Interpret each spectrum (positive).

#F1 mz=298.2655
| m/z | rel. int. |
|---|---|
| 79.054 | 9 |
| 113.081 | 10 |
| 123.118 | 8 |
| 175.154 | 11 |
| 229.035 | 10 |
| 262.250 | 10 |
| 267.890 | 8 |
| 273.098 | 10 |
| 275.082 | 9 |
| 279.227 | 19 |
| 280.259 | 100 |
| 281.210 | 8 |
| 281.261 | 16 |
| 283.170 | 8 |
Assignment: Fragments with one fitting formula: 79.054 C6H7+. Retention time: 5.1 min.

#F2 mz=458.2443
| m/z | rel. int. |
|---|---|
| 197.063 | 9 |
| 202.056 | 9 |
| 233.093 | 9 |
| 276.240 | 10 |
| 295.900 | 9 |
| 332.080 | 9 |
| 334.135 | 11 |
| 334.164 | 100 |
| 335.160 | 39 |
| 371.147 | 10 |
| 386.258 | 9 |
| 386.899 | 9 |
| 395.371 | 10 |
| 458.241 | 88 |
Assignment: No confident match or formula. Retention time: 2.9 min.

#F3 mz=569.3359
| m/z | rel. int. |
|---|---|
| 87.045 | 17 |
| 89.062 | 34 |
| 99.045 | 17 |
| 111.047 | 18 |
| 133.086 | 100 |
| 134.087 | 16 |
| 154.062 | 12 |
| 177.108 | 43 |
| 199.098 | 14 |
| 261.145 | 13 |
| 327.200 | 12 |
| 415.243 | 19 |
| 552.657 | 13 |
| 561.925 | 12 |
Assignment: Fragments with one fitting formula: 99.045 C5H7O2+, 87.045 C4H7O2+. Retention time: 3.6 min.

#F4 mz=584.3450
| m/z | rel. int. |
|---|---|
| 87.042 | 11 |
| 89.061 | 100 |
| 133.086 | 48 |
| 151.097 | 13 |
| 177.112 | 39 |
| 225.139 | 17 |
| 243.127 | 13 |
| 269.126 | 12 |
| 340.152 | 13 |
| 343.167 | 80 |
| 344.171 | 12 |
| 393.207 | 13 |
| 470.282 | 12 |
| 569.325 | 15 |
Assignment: Best ion formula, uncertain: C30H50NO10+. This spectrum alone may not be enough to confirm it. Much of the strong signal is not assigned to this ion. Retention time: 3.6 min.

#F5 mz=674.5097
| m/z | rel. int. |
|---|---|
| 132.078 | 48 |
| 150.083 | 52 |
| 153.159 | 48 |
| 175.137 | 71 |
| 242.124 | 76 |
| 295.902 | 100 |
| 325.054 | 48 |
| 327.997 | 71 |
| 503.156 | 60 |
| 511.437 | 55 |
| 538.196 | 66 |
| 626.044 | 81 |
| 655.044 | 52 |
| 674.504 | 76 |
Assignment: Best ion formula, uncertain: C33H72NO12+. A better scan would help confirm this. Much of the strong signal is not assigned to this ion. Retention time: 5.2 min.

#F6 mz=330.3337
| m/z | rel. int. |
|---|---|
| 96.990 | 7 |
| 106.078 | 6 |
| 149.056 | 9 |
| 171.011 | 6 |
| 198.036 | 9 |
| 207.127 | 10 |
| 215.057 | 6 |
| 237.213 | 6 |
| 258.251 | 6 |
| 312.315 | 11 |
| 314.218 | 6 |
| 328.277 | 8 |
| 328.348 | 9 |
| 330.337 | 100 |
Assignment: Best ion formula, uncertain: C20H44NO2+. A better scan would help confirm this. Retention time: 5.8 min.

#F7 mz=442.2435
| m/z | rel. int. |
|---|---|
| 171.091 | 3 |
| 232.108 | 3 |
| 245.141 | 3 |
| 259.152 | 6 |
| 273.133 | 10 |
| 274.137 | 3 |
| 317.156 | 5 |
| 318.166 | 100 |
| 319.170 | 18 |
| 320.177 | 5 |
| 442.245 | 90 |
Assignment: No annotation. Retention time: 3.2 min.

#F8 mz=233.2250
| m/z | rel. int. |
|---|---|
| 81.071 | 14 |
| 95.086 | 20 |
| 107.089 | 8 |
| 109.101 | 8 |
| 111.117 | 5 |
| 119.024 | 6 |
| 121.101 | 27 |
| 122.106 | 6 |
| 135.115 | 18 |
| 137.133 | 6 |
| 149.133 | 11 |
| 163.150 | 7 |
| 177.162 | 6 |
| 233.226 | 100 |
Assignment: Ion formula C17H29+; adduct and structure open. A better scan would help confirm this. (p = 0.98). Retention time: 5.7 min.
Chance of each structure for C17H30O [M+H-H2O]+: heptadeca-7,9,12-trien-6-ol, CCCCC=CCC=CC=CC(O)CCCCC 0.23; C=CCCCCCC(O)C=CC=CCCCCC (in silico) 0.03; not listed 0.74
Peak formulas, by exact mass: 81.071 = C6H9+; 95.086 = C7H11+; 109.101 = C8H13+; 111.117 = C8H15+; 121.101 = C9H13+; 135.115 = C10H15+ (loss of C7H14); 137.133 = C10H17+ (loss of C7H12); 149.133 = C11H17+ (loss of C6H12); 177.162 = C13H21+ (loss of C4H8); 233.226 = C17H29+ (precursor)

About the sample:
Source: Homo sapiens
MS platform: impact
Run details: method: C18 reverse phase, ESI positive, Maxis Impact HD; time: day 12; extract: ethanol-water (9:1); clinical group: healthy; material: feces
Title: Malawi Legume Study
Keywords: Stool, metabolomics
